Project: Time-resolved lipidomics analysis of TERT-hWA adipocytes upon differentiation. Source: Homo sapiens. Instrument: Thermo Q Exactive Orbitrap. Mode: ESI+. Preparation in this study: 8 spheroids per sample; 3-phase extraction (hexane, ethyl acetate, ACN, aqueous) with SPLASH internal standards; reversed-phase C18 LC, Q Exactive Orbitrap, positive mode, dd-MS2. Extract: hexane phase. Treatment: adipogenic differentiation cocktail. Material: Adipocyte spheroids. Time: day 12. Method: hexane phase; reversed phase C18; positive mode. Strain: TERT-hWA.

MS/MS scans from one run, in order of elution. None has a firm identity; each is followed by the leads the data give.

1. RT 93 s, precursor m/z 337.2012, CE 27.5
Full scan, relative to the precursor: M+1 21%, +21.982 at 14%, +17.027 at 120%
(57.0708 100) C4H9+ / (80.9486 48) / (207.1021 28) C12H15O3+ / (291.1596 28) C17H23O4+ (loss of C2H6O) / (231.1382 24) C15H19O2+ / (253.1436 23) C14H21O4+ (loss of C5H8O) / (97.0074 17) / (249.1489 11) C15H21O3+ (loss of C4H8O2) / (263.1644 11) C16H23O3+ (loss of C3H6O2) / (82.9456 10) / (164.9212 9) / (197.0816 9) C10H13O4+ / (235.0970 6) C13H15O4+ / (129.0551 6) C6H9O3+
ID: Ion formula probably C19H29O5+. Confidence 0.64.

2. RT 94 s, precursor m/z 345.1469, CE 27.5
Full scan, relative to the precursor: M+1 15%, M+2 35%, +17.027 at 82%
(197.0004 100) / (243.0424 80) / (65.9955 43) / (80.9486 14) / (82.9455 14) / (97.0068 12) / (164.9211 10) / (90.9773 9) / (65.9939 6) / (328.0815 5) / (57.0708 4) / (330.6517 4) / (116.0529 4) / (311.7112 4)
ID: The ion is C18H26KO4+. This ion alone may not settle the call. Much of the strong signal is not assigned to this ion.

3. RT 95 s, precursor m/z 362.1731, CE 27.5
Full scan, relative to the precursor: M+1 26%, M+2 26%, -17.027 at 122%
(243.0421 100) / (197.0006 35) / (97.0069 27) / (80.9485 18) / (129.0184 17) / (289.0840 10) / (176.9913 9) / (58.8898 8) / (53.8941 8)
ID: Ion formula probably C18H29KNO4+. This ion alone may not settle the call. Much of the strong signal is not assigned to this ion.

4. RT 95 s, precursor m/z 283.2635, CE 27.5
(164.9208 100) / (283.2636 57) precursor / (95.0861 28) C7H11+ / (57.0707 25) C4H9+ / (81.0706 24) C6H9+ / (109.1016 22) C8H13+ / (83.0862 19) C6H11+ / (89.0603 18) / (80.9486 17) / (97.0064 16) / (69.0706 14) C5H9+ / (209.1170 13) / (222.8796 11) / (149.1328 10) C11H17+
ID: Likely formula C18H34O2 ([M+H]+, ion C18H35O2+). Confidence 0.88. The spectrum may be mixed.

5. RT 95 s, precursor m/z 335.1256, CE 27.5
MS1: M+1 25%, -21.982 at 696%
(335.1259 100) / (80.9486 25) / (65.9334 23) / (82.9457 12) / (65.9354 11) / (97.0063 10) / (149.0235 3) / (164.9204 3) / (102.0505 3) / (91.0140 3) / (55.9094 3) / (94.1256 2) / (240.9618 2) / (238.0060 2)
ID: Ion formula probably C19H20NaO4+. This ion alone may not settle the call.

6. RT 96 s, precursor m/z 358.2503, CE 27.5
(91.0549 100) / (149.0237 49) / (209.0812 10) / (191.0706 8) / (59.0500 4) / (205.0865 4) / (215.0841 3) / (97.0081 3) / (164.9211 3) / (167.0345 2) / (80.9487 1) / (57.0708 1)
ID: Ion formula probably C19H34NO5+. The selected precursor is its M+2 isotope peak. Confidence 0.59. The spectrum may be mixed.

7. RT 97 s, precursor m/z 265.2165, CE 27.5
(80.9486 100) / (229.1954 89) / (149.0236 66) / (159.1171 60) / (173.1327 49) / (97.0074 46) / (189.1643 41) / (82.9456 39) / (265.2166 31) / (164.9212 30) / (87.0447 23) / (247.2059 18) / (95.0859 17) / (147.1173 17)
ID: The ion is C17H29O2+. Much of the strong signal is not assigned to this ion. The spectrum may be mixed.

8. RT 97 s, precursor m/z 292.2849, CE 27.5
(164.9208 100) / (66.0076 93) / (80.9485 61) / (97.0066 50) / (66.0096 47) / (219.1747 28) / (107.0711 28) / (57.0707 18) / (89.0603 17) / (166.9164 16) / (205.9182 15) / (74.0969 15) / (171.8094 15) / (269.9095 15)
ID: The ion is C16H38NO3+. A better scan would help confirm this. Much of the strong signal is not assigned to this ion. The spectrum may be mixed.
